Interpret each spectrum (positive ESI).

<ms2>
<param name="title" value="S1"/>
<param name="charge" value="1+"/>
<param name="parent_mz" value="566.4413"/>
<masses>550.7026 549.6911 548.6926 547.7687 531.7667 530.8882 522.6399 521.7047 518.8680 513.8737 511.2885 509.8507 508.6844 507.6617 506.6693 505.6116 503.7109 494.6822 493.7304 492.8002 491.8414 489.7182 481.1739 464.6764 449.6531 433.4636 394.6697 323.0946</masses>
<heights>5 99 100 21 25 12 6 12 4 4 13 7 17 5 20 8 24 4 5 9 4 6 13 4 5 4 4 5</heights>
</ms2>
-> Ion formula probably C33H60NO6+. This scan alone may not settle the call. Much of the strong signal is not assigned to this ion. Observed at 36.4 min.

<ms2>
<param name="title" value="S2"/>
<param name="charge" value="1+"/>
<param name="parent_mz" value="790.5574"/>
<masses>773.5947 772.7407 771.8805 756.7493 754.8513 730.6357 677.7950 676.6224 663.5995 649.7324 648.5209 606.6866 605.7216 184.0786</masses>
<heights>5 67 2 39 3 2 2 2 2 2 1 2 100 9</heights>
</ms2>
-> Ion formula probably C42H81NO10P+. Much of the strong signal is not assigned to this ion. Observed at 36.4 min.

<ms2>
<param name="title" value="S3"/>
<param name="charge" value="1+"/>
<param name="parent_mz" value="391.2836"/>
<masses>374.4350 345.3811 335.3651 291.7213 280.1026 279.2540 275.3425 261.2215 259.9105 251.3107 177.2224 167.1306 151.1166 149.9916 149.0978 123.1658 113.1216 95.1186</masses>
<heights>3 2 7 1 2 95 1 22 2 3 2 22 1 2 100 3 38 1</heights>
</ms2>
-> Ion formula probably C24H39O4+. Much of the strong signal is not assigned to this ion. Observed at 36.2 min.

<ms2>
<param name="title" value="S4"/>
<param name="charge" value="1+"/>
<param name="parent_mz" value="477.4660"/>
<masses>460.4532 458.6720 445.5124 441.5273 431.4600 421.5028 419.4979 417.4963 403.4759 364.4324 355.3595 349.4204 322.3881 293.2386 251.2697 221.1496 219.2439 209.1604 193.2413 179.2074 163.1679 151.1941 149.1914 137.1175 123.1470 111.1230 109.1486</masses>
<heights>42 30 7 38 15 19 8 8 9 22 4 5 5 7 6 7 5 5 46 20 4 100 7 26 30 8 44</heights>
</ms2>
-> Ion formula probably C32H61O2+. This scan alone may not settle the call. Much of the strong signal is not assigned to this ion. Observed at 36.2 min.

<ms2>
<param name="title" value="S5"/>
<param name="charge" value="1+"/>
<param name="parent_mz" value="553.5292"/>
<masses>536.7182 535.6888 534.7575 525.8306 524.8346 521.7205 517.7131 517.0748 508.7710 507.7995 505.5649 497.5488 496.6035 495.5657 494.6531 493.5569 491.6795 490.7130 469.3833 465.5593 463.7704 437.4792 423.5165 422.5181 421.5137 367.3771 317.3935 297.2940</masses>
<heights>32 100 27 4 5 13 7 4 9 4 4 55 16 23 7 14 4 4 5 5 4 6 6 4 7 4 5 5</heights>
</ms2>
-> Likely inorganic or metal-containing ion. Observed at 36.2 min.

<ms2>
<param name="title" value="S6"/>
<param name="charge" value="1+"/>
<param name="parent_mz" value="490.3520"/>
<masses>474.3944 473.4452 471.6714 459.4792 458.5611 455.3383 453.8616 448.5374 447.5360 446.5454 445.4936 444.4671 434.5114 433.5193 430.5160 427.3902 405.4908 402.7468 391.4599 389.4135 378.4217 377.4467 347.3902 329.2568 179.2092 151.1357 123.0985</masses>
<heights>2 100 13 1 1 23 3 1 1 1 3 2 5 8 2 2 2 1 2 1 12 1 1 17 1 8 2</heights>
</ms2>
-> Ion formula probably C29H48NO5+. This scan alone may not settle the call. Observed at 36.2 min.

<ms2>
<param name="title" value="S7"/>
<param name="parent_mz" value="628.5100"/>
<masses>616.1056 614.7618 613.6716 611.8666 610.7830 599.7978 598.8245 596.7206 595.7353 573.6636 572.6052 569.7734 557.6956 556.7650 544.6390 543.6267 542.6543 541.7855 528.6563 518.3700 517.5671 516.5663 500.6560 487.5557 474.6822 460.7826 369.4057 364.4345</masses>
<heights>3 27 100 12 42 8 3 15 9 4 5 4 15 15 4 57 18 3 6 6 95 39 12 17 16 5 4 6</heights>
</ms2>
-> Likely inorganic or metal-containing ion. Observed at 36.3 min.

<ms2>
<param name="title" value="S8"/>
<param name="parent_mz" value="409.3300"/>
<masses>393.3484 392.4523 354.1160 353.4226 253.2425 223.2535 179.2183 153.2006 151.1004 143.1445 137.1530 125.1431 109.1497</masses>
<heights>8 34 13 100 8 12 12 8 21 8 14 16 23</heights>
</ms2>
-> Ion formula probably C25H45O4+. This scan alone may not settle the call. Much of the strong signal is not assigned to this ion. Observed at 36.0 min.

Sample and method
Species: Homo sapiens
Instrument: LTQ Orbitrap Velos
Preparation in this study: MPLEx chloroform/methanol extraction of cell monolayers; lipid (organic) phase analysed by LC-MS/MS on an LTQ Orbitrap Velos, positive mode, HSS T3 column.
Study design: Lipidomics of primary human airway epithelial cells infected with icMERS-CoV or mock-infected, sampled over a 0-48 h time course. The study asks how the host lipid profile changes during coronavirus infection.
Material: primary human airway epithelial cells
Method: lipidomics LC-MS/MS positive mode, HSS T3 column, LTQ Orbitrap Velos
Treatment: icMERS-CoV infection
Time: 12 h
Title: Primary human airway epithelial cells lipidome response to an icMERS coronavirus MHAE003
